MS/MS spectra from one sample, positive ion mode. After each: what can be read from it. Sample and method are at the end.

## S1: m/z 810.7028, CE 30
57.0705, 816 C4H9+
59.0497, 611 C3H7O+
71.0860, 1000 C5H11+
83.0858, 68 C6H11+
85.1016, 718 C6H13+
97.1016, 121 C7H13+
99.1170, 140 C7H15+
101.0963, 73 C6H13O+
113.1326, 78 C8H17+
117.0911, 254 C6H13O2+
175.1324, 71
184.0732, 179 C9H12O4+•
253.2887, 192
311.3300, 387
369.3719, 490
427.4131, 100
793.6711, 83
810.7020, 280 C45H96NO10+ precursor
Ion C45H96NO10+, likely [M+NH4]+ of C45H92O10; structure open. (p = 0.79).
Chance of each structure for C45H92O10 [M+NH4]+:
- CCCCCCCCCCCCCCCCCCOCC(C)OCC(C)OCC(C)OCC(C)OCC(C)OCC(C)OCC(C)OCC(C)OCC(C)O (in silico) 13%
- CCCCCCCCCCCCCCCCCCOC(C)COC(C)COC(C)COC(C)COC(C)COC(C)COC(C)COC(C)COC(C)CO 7%
- not listed 80%

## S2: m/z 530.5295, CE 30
55.0549, 101 C4H7+
57.0705, 69 C4H9+
58.9467, 37
67.0548, 104 C5H7+
69.0705, 165 C5H9+
71.0861, 34 C5H11+
81.0704, 172 C6H9+
83.0860, 128 C6H11+
95.0859, 193 C7H11+
97.1016, 96 C7H13+
109.1014, 100 C8H13+
111.1170, 29 C8H15+
121.1012, 40 C9H13+
123.1169, 40 C9H15+
264.2683, 107
266.2839, 259
268.2993, 122
530.5291, 1000 C36H68NO+ precursor
The ion is C36H68NO+. (p = 0.96).

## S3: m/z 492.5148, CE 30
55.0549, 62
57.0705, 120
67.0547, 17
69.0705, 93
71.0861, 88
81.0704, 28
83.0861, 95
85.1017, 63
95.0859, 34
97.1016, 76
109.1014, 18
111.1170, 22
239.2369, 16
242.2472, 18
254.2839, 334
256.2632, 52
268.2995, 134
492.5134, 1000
Low-mass fragments fit 111.1170 C8H15+, 109.1014 C8H13+, 97.1016 C7H13+, 95.0859 C7H11+, 85.1017 C6H13+, 83.0861 C6H11+, 81.0704 C6H9+, 71.0861 C5H11+, 69.0705 C5H9+, 57.0705 C4H9+, 55.0549 C4H7+.

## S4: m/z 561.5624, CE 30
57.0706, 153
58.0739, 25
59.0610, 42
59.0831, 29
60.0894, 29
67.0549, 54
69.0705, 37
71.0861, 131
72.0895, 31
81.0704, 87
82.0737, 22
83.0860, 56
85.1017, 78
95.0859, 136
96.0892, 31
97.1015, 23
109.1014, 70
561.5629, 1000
Ranked ion formulas (unconfirmed): C38H73O2+ (69% of fragment height). Under C38H73O2+: peaks explained: 109.1014 C8H13+, 97.1015 C7H13+, 95.0859 C7H11+, 85.1017 C6H13+, 83.0860 C6H11+, 81.0704 C6H9+, 71.0861 C5H11+, 69.0705 C5H9+, 67.0549 C5H7+, 57.0706 C4H9+.

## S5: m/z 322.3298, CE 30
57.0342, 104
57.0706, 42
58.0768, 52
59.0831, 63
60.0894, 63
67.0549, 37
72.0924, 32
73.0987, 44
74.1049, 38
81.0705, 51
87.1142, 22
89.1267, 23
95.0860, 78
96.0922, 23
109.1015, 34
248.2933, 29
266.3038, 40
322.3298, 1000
Low-mass fragments fit 109.1015 C8H13+, 95.0860 C7H11+, 81.0705 C6H9+, 67.0549 C5H7+, 57.0706 C4H9+, 57.0342 C3H5O+.

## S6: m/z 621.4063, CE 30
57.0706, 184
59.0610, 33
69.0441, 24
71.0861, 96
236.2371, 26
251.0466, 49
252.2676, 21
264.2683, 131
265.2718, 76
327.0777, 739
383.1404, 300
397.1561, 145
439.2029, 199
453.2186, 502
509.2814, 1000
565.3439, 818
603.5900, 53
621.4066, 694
Mass differences fit C4H8 to 565.3439. Low-mass fragments fit 71.0861 C5H11+, 57.0706 C4H9+. Ranked ion formulas (unconfirmed): C41H53N2O3+ (79% of fragment height).

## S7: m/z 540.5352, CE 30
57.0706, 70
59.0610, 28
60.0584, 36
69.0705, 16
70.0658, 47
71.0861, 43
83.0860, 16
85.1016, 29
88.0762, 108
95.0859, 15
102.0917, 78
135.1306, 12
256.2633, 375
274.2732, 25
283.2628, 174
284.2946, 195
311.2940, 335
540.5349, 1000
The ion is C34H70NO3+.

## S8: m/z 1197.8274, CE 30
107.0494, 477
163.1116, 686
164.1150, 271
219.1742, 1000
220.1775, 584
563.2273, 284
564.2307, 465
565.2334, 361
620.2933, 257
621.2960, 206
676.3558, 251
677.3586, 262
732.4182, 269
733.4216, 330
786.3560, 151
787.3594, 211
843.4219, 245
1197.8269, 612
Low-mass fragments fit 107.0494 C7H7O+.

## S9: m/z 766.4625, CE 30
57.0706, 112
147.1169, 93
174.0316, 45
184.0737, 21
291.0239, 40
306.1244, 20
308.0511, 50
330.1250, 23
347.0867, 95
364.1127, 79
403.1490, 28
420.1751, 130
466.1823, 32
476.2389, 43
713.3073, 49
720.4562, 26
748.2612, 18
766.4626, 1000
Low-mass fragments fit 147.1169 C11H15+, 57.0706 C4H9+.

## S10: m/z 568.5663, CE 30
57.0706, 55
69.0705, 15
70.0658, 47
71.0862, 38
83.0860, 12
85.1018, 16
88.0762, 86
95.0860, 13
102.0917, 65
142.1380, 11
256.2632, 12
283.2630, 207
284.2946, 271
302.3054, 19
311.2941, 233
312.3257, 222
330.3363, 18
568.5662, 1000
The ion is C36H74NO3+.

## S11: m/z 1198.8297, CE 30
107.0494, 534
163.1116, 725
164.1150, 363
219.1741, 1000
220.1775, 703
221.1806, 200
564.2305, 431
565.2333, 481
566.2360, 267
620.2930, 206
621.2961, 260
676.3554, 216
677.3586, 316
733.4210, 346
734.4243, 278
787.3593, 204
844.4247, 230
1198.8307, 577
Low-mass fragments fit 107.0494 C7H7O+.

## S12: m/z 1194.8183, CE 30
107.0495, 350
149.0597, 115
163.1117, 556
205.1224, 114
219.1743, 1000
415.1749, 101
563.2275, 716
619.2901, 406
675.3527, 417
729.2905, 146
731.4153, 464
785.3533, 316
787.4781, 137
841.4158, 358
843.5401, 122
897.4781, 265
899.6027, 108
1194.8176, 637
Likely Antioxidant 1010, CC(C)(C)c1cc(CCC(=O)OCC(COC(=O)CCc2cc(C(C)(C)C)c(O)c(C(C)(C)C)c2)(COC(=O)CCc2cc(C(C)(C)C)c(O)c(C(C)(C)C)c2)COC(=O)CCc2cc(C(C)(C)C)c(O)c(C(C)(C)C)c2)cc(C(C)(C)C)c1O (C73H108O12, [M+NH4]+).

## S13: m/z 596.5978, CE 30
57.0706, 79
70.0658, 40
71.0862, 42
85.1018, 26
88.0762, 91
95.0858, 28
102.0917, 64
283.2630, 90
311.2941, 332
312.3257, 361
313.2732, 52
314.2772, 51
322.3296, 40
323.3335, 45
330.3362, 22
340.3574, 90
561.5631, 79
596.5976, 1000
The ion is C38H78NO3+.

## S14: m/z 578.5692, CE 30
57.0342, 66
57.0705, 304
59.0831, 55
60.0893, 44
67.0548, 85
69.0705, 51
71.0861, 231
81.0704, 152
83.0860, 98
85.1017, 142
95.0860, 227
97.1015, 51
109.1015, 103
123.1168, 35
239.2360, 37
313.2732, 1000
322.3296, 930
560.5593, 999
Mass differences fit H2O to 560.5593. Low-mass fragments fit 109.1015 C8H13+, 97.1015 C7H13+, 95.0860 C7H11+, 85.1017 C6H13+, 83.0860 C6H11+, 81.0704 C6H9+, 71.0861 C5H11+, 69.0705 C5H9+, 67.0548 C5H7+, 57.0705 C4H9+, 57.0342 C3H5O+.

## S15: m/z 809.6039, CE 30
59.0610, 1000 C2H7N2+
Best ion formula, uncertain: C49H81N2O7+. Another ion of the same compound would help confirm this. (p = 0.75).

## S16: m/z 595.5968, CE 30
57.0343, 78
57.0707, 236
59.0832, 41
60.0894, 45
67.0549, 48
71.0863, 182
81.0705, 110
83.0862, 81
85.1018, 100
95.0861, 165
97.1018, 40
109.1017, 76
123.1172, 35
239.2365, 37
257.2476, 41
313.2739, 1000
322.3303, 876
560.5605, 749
Mass differences fit H2O + NH3 to 560.5605. Low-mass fragments fit 109.1017 C8H13+, 95.0861 C7H11+, 85.1018 C6H13+, 83.0862 C6H11+, 81.0705 C6H9+.

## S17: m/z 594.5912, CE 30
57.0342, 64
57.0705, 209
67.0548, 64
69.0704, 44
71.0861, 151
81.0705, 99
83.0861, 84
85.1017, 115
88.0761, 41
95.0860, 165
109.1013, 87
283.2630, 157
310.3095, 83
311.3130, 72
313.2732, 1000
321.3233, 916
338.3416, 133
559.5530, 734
Low-mass fragments fit 109.1013 C8H13+, 95.0860 C7H11+, 85.1017 C6H13+, 83.0861 C6H11+, 81.0705 C6H9+, 71.0861 C5H11+, 67.0548 C5H7+, 57.0705 C4H9+.

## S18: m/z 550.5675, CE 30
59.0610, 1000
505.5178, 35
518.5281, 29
Low-mass fragments fit 59.0610 C2H7N2+. Ranked ion formulas (unconfirmed): C35H72N3O+ (64% of fragment height).

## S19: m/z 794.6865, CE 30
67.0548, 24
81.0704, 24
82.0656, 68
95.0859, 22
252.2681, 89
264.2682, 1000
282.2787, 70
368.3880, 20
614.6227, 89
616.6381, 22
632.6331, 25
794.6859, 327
The ion is C48H92NO7+.

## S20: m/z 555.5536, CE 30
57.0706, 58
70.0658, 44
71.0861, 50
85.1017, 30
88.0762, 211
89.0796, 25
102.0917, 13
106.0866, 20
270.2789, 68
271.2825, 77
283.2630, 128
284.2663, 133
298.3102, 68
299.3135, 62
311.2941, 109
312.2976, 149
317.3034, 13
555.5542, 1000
The ion is C35H72NO3+. What was isolated is the M+1 isotope of that ion.

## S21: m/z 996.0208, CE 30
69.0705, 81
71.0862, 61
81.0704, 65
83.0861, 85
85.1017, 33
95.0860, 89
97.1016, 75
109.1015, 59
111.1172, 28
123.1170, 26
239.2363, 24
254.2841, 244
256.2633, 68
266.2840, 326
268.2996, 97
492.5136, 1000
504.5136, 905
Low-mass fragments fit 109.1015 C8H13+, 97.1016 C7H13+, 95.0860 C7H11+, 83.0861 C6H11+, 81.0704 C6H9+, 71.0862 C5H11+, 69.0705 C5H9+.

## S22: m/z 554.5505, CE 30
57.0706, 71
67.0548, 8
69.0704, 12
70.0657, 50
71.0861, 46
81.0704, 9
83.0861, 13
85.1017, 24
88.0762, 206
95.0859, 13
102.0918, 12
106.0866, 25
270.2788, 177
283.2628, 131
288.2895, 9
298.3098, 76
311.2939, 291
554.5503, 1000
The ion is C35H72NO3+.

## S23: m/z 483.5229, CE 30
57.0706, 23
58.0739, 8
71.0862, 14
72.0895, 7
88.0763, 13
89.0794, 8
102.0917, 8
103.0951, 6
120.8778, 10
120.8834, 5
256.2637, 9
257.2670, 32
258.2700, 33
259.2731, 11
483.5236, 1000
Low-mass fragments fit 102.0917 C5H12NO+, 88.0763 C4H10NO+, 71.0862 C5H11+, 57.0706 C4H9+.

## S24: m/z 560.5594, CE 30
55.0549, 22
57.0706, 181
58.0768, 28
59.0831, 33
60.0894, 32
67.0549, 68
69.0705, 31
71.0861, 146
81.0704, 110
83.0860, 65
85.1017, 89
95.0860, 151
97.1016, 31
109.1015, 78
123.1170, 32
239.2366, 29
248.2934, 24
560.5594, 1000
Low-mass fragments fit 123.1170 C9H15+, 109.1015 C8H13+, 97.1016 C7H13+, 95.0860 C7H11+, 85.1017 C6H13+, 83.0860 C6H11+, 81.0704 C6H9+, 71.0861 C5H11+, 69.0705 C5H9+, 67.0549 C5H7+, 57.0706 C4H9+, 55.0549 C4H7+.

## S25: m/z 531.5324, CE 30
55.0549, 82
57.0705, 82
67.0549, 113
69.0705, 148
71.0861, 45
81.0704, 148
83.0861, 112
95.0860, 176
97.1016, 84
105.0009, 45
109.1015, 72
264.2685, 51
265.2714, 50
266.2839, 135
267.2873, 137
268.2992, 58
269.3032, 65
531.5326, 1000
The ion is C36H68NO+. What was isolated is the M+1 isotope of that ion. (p = 0.90).
